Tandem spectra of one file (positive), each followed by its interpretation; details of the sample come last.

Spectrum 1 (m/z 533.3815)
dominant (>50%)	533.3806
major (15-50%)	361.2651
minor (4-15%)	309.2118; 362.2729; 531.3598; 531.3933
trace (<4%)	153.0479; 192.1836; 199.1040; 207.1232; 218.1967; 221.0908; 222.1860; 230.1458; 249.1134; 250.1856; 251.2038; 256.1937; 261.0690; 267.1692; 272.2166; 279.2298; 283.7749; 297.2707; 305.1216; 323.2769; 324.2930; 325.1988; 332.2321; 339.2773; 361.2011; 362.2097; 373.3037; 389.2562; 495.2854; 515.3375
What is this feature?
The ion is C30H54NaO6+. Another ion of the same compound would help confirm this. Elutes at 8.4 min.

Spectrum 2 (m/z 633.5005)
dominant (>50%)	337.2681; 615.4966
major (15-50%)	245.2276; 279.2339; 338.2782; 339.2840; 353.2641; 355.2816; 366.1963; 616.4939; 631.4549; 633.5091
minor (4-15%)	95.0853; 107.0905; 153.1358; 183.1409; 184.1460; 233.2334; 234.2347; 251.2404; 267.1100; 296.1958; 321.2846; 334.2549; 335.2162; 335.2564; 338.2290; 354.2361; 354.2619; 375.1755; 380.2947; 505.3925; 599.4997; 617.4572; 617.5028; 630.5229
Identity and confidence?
Tentative composition C39H69O6+. This scan alone may not settle the call. Elutes at 8.6 min.

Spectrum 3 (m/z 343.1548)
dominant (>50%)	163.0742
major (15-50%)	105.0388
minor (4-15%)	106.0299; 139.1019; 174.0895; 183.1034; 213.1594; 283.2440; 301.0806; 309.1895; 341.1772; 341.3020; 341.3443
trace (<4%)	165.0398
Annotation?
Tentatively Di(propylene glycol) dibenzoate, CC(COCC(C)OC(=O)c1ccccc1)OC(=O)c1ccccc1 (C20H22O5, [M+H]+). This scan alone may not settle the call. Elutes at 8.6 min.
Candidates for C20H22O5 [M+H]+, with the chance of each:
  Di(propylene glycol) dibenzoate, CC(COCC(C)OC(=O)c1ccccc1)OC(=O)c1ccccc1 (0.57)
  2-(2-benzoyloxypropoxy)propyl benzoate, CC(COC(=O)c1ccccc1)OCC(C)OC(=O)c1ccccc1 (0.10)
  3-(3-benzoyloxypropoxy)propyl benzoate, O=C(OCCCOCCCOC(=O)c1ccccc1)c1ccccc1 (0.09)
  2-(1-benzoyloxypropan-2-yloxy)propyl benzoate, CC(COC(=O)c1ccccc1)OC(C)COC(=O)c1ccccc1 (0.08)
  not listed (0.16)
Assigned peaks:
  m/z 163.0742 C10H11O2+
  m/z 183.1034 C10H15O3+

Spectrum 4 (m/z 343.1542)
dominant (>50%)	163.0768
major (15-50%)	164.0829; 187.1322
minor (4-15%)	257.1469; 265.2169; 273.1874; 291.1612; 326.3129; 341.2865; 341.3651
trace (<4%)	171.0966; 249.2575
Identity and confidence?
Tentatively Di(propylene glycol) dibenzoate, CC(COCC(C)OC(=O)c1ccccc1)OC(=O)c1ccccc1 (C20H22O5, [M+H]+). Elutes at 8.5 min.
Candidates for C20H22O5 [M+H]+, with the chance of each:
  Di(propylene glycol) dibenzoate, CC(COCC(C)OC(=O)c1ccccc1)OC(=O)c1ccccc1 (0.57)
  not listed (0.43)
Assigned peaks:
  m/z 163.0768 C10H11O2+

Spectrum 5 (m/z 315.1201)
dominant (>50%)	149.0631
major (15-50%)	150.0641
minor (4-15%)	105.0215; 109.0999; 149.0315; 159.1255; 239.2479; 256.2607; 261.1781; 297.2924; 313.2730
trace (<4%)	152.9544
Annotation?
Tentative composition C16H20NaO5+. This scan alone may not settle the call. Much of the strong signal is not assigned to this ion. Elutes at 8.2 min.

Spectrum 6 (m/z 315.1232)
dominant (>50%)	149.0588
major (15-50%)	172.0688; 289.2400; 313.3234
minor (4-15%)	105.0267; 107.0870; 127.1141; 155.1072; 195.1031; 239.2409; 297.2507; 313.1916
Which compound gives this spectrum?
Tentative composition C16H20NaO5+. This scan alone may not settle the call. Elutes at 8.3 min.
Candidates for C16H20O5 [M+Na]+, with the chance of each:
  2-[2-(2-prop-2-ynoxyethoxy)ethoxy]ethyl benzoate, C#CCOCCOCCOCCOC(=O)c1ccccc1 (0.33)
  not listed (0.67)
Assigned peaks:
  m/z 107.0870 C8H11+
  m/z 155.1072 C9H15O2+
  m/z 195.1031 C11H15O3+

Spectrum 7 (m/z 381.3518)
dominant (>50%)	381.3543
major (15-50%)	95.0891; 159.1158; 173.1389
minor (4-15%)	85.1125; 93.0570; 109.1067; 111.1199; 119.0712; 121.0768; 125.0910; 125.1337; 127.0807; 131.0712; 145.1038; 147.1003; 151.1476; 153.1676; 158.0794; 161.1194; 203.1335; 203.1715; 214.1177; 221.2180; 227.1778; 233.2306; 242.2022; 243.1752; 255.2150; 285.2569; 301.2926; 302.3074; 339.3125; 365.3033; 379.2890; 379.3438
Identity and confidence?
Tentative composition C28H45+. This scan alone may not settle the call. Elutes at 8.2 min.

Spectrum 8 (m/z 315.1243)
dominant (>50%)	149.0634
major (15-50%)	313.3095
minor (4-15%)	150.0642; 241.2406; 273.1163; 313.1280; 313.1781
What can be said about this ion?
The ion is C18H19O5+. This scan alone may not settle the call. Much of the strong signal is not assigned to this ion. Elutes at 8.5 min.

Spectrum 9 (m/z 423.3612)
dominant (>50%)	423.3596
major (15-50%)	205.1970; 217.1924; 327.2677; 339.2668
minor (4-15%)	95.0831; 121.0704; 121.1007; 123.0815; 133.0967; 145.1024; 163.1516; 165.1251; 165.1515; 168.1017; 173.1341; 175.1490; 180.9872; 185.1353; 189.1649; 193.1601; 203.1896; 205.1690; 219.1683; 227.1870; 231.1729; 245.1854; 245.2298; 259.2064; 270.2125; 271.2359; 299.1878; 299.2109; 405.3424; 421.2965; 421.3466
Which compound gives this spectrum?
Tentative composition C30H47O+. This scan alone may not settle the call. Elutes at 8.4 min.

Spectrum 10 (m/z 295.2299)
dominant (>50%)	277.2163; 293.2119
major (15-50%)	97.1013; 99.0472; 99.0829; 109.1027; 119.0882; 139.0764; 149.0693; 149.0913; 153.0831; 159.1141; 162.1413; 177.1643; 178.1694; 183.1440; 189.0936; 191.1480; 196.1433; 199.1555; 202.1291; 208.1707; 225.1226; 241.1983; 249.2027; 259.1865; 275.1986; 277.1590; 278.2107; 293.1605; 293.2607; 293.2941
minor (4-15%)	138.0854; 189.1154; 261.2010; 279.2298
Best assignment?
Mass differences fit 3 H2O to 241.1983. Fragments with one fitting formula: 109.1027 C8H13+, 97.1013 C7H13+. No formula scored well. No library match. Elutes at 8.5 min.

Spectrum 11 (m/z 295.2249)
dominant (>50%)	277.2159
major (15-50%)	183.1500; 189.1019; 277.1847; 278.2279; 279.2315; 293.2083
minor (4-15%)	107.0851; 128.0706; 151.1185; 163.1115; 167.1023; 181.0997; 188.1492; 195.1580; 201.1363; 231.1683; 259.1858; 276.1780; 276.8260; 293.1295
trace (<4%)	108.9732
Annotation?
Tentative composition C18H31O3+. Elutes at 8.4 min.

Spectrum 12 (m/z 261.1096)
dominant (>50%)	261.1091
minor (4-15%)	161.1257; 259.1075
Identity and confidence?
Tentative composition C13H18NaO4+. Another ion of the same compound would help confirm this. Elutes at 8.1 min.

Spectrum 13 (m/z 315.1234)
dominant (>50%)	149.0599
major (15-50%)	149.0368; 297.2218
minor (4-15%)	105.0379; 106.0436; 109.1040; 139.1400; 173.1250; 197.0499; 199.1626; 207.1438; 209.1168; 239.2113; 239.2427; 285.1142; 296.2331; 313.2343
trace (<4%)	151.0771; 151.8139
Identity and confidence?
Likely Diethylene glycol dibenzoate, O=C(OCCOCCOC(=O)c1ccccc1)c1ccccc1 (C18H18O5, [M+H]+). This scan alone may not settle the call. Elutes at 8.1 min.
Candidates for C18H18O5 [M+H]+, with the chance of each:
  Diethylene glycol dibenzoate, O=C(OCCOCCOC(=O)c1ccccc1)c1ccccc1 (0.87)
  not listed (0.13)
Assigned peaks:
  m/z 149.0599 C9H9O2+ (piece *CCOC(=O)c1ccccc1)
  m/z 285.1142 C17H17O4+

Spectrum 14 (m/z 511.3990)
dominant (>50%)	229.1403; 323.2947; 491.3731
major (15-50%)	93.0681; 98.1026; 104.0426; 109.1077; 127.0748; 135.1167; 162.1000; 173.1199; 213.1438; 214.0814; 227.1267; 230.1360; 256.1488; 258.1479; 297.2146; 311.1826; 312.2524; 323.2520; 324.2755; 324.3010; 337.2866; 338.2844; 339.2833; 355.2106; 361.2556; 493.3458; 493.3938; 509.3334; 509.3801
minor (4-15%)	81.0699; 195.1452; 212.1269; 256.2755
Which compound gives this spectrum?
The ion is C30H55O6+. This scan alone may not settle the call. Much of the strong signal is not assigned to this ion. Elutes at 8.5 min.

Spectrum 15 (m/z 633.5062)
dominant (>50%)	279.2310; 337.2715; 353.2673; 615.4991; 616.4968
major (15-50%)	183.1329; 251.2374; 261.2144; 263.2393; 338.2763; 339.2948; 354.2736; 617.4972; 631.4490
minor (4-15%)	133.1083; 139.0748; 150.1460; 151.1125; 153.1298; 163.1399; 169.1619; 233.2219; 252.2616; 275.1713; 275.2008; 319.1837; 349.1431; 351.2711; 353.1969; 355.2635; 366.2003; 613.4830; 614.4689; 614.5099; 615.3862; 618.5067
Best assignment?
Tentative composition C39H69O6+. Elutes at 8.6 min.
Assigned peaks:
  m/z 139.0748 C8H11O2+
  m/z 151.1125 C10H15O+
  m/z 251.2374 C17H31O+
  m/z 263.2393 C18H31O+
  m/z 275.2008 C18H27O2+
  m/z 279.2310 C18H31O2+
  m/z 337.2715 C21H37O3+
  m/z 351.2711 C18H39O6+
  m/z 353.1969 C19H29O6+
  m/z 353.2673 C21H37O4+
  m/z 615.4991 C39H67O5+

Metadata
Source given for the study: environmental samples
Acquired on: maXis
Material: soil swab near human cadaver
Setting: semi-arid steppe facility
Treatment: cadaver decomposition
Method: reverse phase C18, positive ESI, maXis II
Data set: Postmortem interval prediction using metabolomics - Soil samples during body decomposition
